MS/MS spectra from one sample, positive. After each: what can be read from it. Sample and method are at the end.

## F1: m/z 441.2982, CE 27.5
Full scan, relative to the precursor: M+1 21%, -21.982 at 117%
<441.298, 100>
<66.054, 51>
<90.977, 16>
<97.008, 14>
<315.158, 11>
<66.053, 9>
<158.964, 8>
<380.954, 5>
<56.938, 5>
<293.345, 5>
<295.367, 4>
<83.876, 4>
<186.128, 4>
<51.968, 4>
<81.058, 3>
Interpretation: Composition C26H42NaO4+; not identified further. This scan alone may not settle the call. tR 8.2 min.

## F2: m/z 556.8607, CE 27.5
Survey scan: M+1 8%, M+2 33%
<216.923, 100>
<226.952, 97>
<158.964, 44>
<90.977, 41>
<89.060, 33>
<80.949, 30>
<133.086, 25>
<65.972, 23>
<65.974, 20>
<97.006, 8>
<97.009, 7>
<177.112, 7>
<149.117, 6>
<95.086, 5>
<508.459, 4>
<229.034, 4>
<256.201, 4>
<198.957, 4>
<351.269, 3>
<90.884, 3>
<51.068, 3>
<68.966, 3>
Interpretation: Likely inorganic or metal-containing ion. tR 8.2 min.

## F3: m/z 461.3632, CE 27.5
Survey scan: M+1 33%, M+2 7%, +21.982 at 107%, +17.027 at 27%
<85.102, 100> C6H13+
<71.086, 94> C5H11+
<57.071, 81> C4H9+
<149.024, 50> C8H5O3+
<97.008, 22>
<99.117, 13> C7H15+
<209.081, 8> C11H13O4+
<191.070, 7> C11H11O3+
<414.432, 5>
<369.711, 4>
<120.987, 4>
<265.748, 4>
<137.180, 4>
<109.075, 4>
Interpretation: Tentatively CC(C)CCCCCCCCOC(=O)c1ccccc1C(=O)OCCCCCCCC(C)C or a related isomer (C29H48O4, [M+H]+). Class: Benzene and substituted derivatives. tR 8.2 min.
Ranked candidates for C29H48O4 [M+H]+: CC(C)CCCCCCCCOC(=O)c1ccccc1C(=O)OCCCCCCCC(C)C 0.16; 1-O-decyl 2-O-undecyl benzene-1,2-dicarboxylate, CCCCCCCCCCCOC(=O)c1ccccc1C(=O)OCCCCCCCCCC 0.08; CC(C)CCCCCCCCCCOC(=O)c1ccccc1C(=O)OCCCCCC(C)C 0.05; 1-O-decyl 2-O-(9-methyldecyl) benzene-1,2-dicarboxylate, CCCCCCCCCCOC(=O)c1ccccc1C(=O)OCCCCCCCCC(C)C 0.04; 2-O-(8-methylnonyl) 1-O-undecyl benzene-1,2-dicarboxylate, CCCCCCCCCCCOC(=O)c1ccccc1C(=O)OCCCCCCCC(C)C 0.03; none of these 0.64

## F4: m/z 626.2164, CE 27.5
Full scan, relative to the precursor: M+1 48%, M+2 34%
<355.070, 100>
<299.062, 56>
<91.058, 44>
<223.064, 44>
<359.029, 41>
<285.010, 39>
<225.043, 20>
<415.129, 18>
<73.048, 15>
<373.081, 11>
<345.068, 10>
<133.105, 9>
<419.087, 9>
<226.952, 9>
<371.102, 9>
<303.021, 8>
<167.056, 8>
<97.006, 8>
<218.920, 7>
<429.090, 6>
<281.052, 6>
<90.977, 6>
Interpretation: Likely siloxane background ion. tR 8.3 min.

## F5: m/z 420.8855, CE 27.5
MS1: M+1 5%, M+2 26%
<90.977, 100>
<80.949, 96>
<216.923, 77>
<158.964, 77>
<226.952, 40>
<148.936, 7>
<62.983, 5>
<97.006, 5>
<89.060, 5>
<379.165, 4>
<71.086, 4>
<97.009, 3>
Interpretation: Likely inorganic or metal-containing ion. tR 8.2 min.

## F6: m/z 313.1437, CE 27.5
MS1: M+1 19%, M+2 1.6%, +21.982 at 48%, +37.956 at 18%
<91.055, 100> C7H7+
<149.024, 30> C8H5O3+ (loss of C11H16O)
<159.021, 8>
<215.083, 8>
<209.081, 6> C11H13O4+ (loss of C8H8)
<191.070, 4>
Interpretation: [M+H]+ of C19H20O4; probably Benzyl butyl phthalate, CCCCOC(=O)c1ccccc1C(=O)OCc1ccccc1 or a near isomer. Class: Benzene and substituted derivatives. tR 8.3 min.
Ranked candidates for C19H20O4 [M+H]+: Benzyl butyl phthalate, CCCCOC(=O)c1ccccc1C(=O)OCc1ccccc1 0.83; none of these 0.17

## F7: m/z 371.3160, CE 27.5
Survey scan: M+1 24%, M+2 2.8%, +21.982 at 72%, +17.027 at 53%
<129.055, 100> C6H9O3+
<147.065, 96> C6H11O4+
<101.060, 50> C5H9O2+
<111.045, 46> C6H7O2+
<71.086, 35> C5H11+
<171.102, 31> C9H15O3+
<91.058, 27>
<57.071, 24> C4H9+
<97.007, 20>
<285.010, 18>
<166.917, 9>
<107.967, 9>
<73.048, 8>
<189.113, 8> C9H17O4+ (loss of C13H26)
<329.084, 7>
<355.070, 6>
<90.977, 6>
<89.060, 6>
<329.211, 6>
<82.945, 5>
<133.105, 5>
<345.069, 5>
Interpretation: Likely Di(2-ethylhexyl) adipate, CCCCC(CC)COC(=O)CCCCC(=O)OCC(CC)CCCC (C22H42O4, [M+H]+). Class: Fatty Acyls. tR 8.3 min.
Ranked candidates for C22H42O4 [M+H]+: Di(2-ethylhexyl) adipate, CCCCC(CC)COC(=O)CCCCC(=O)OCC(CC)CCCC 0.86; none of these 0.14

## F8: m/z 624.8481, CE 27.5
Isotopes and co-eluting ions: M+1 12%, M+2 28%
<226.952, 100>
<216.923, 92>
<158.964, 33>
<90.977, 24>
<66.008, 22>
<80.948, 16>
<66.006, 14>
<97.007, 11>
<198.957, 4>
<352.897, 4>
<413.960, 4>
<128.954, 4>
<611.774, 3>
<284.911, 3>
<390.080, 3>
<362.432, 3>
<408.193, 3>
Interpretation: Likely inorganic or metal-containing ion. tR 8.3 min.

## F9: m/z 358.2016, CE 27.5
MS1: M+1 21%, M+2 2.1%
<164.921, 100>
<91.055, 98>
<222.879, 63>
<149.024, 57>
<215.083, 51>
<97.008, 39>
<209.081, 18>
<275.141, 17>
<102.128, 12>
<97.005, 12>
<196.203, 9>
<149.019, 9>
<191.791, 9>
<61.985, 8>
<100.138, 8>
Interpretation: Tentative composition C21H28NO4+. The call may need more than this one scan. Much of the strong signal is not assigned to this ion. tR 8.3 min.

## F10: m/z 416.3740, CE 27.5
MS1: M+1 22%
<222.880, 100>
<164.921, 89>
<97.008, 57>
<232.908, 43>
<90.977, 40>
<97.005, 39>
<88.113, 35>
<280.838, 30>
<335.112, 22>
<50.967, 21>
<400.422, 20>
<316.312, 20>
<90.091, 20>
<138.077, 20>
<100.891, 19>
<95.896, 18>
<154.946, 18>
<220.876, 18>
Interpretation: Tentative composition C24H50NO4+. This scan alone may not settle the call. Much of the strong signal is not assigned to this ion. tR 8.2 min.

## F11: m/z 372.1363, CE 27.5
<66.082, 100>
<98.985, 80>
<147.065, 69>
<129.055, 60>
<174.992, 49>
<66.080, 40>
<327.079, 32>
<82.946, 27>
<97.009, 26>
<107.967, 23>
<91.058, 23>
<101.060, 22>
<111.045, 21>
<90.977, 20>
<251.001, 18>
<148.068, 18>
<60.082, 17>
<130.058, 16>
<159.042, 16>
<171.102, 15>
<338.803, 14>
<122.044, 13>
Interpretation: Mass differences fit C2H7N to 327.079. Low-mass fragments fit 171.102 C9H15O3+, 147.065 C6H11O4+, 129.055 C6H9O3+, 111.045 C6H7O2+, 101.060 C5H9O2+. The spectrum may be mixed. tR 8.3 min.

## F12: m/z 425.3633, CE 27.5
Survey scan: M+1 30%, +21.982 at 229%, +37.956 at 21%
<71.086, 100> C5H11+
<155.071, 72> C8H11O3+
<57.071, 61> C4H9+
<85.102, 46> C6H13+
<109.065, 28> C7H9O+
<97.006, 25>
<81.071, 24> C6H9+
<90.977, 24>
<127.076, 23> C7H11O2+
<89.060, 19>
<215.128, 18> C11H19O4+
<220.935, 17>
<133.086, 13>
<197.118, 13> C11H17O3+
<365.193, 11>
<164.921, 11>
<357.148, 11>
<289.930, 9>
<295.854, 7>
<115.953, 6>
<421.912, 6>
<180.019, 6>
Interpretation: Likely DINCH, CC(C)CCCCCCOC(=O)C1CCCCC1C(=O)OCCCCCCC(C)C (C26H48O4, [M+H]+). Class: Fatty Acyls. tR 8.2 min.
Ranked candidates for C26H48O4 [M+H]+: DINCH, CC(C)CCCCCCOC(=O)C1CCCCC1C(=O)OCCCCCCC(C)C 0.81; none of these 0.19

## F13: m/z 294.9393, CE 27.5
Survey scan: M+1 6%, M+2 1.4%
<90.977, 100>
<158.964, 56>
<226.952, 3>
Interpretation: Likely inorganic or metal-containing ion. tR 8.2 min.

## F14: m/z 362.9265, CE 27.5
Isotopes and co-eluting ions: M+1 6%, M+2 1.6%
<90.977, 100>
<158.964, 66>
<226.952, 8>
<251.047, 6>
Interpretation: Probably not a sample metabolite as such: salt cluster ion, C5H5O10Na6+. tR 8.2 min.

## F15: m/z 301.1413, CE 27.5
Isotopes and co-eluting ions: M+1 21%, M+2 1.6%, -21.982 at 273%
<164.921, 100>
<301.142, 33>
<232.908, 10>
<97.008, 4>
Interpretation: Composition C16H22NaO4+; not identified further. Another ion of the same compound would help confirm this. Much of the strong signal is not assigned to this ion. tR 8.3 min.

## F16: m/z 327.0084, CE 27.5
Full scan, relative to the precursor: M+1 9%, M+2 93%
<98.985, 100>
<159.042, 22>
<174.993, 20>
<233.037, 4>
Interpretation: Tentative composition C9H19Cl3O4P+. tR 8.3 min.

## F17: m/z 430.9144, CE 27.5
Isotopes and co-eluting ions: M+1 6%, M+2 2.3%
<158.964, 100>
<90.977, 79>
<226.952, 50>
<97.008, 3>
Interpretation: Probably not a sample metabolite as such: salt cluster ion, C6H6O12Na7+. tR 8.2 min.

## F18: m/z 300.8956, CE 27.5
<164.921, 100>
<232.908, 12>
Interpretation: Likely inorganic or metal-containing ion. The spectrum may be mixed. tR 8.2 min.

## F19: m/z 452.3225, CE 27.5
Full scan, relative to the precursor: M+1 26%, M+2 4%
<89.060, 100> C4H9O2+
<163.133, 98> C8H19O3+
<145.123, 71> C8H17O2+
<133.086, 59> C6H13O3+
<155.071, 57> C8H11O3+
<239.150, 36> C10H23O6+
<317.196, 32>
<217.107, 27> C10H17O5+
<255.160, 18>
<149.118, 17> C7H17O3+
<107.071, 16> C4H11O3+
<157.086, 15> C8H13O3+
<173.081, 12> C8H13O4+
<101.097, 12> C6H13O+
<97.007, 11>
<261.134, 8>
<180.895, 8>
<57.071, 7> C4H9+
<177.113, 7> C8H17O4+
<111.045, 6> C6H7O2+
<195.123, 6> C8H19O5+
<248.883, 5>
Interpretation: Likely Bis[2-(2-butoxyethoxy)ethyl] hexandioate, CCCCOCCOCCOC(=O)CCCCC(=O)OCCOCCOCCCC (C22H42O8, [M+NH4]+). tR 8.3 min.
Ranked candidates for C22H42O8 [M+NH4]+: Bis[2-(2-butoxyethoxy)ethyl] hexandioate, CCCCOCCOCCOC(=O)CCCCC(=O)OCCOCCOCCCC 0.72; none of these 0.28

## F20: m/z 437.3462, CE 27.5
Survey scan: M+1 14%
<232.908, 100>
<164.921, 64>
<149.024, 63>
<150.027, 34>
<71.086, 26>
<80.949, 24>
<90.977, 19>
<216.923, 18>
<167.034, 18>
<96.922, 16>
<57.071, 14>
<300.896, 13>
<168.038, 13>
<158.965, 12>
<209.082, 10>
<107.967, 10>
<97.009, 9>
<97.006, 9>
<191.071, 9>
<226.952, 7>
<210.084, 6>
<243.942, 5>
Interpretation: Composition C26H46NO4+; not identified further. The selected precursor is its M+1 isotope peak. tR 8.3 min.

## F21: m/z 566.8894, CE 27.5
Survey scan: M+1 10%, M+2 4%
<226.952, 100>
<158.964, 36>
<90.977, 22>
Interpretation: Likely inorganic or metal-containing ion. tR 8.3 min.

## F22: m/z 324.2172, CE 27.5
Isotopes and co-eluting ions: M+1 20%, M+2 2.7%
<149.024, 100> C8H5O3+ (loss of C10H25NO)
<57.071, 23> C4H9+
<97.007, 21>
<59.050, 14> C3H7O+
<209.081, 12> C11H13O4+ (loss of C7H17N)
<191.071, 11>
<138.972, 9>
<275.850, 8>
<89.060, 7>
<80.949, 7>
<153.862, 7>
<216.920, 6>
<220.886, 6>
<172.097, 6> C8H14NO3+ (loss of C10H16O)
<123.014, 6>
<128.953, 6>
Interpretation: Composition C18H30NO4+; not identified further. Class: Benzene and substituted derivatives. This scan alone may not settle the call. tR 8.3 min.
Ranked candidates for C18H26O4 [M+NH4]+: 2-O-heptyl 1-O-propyl benzene-1,2-dicarboxylate, CCCCCCCOC(=O)c1ccccc1C(=O)OCCC 0.11; 2-O-heptan-2-yl 1-O-propyl benzene-1,2-dicarboxylate, CCCCCC(C)OC(=O)c1ccccc1C(=O)OCCC 0.03; 4-O-heptyl 1-O-propyl benzene-1,4-dicarboxylate, CCCCCCCOC(=O)c1ccc(C(=O)OCCC)cc1 0.03; none of these 0.83

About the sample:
Organism: Homo sapiens
Acquired on: Thermo Q Exactive Orbitrap
Sample: treatment: adipogenic differentiation cocktail; extract: ACN phase; time: day 6; method: ACN phase; reversed phase C18; positive mode; material: Adipocyte spheroids; strain: TERT-hWA
Title: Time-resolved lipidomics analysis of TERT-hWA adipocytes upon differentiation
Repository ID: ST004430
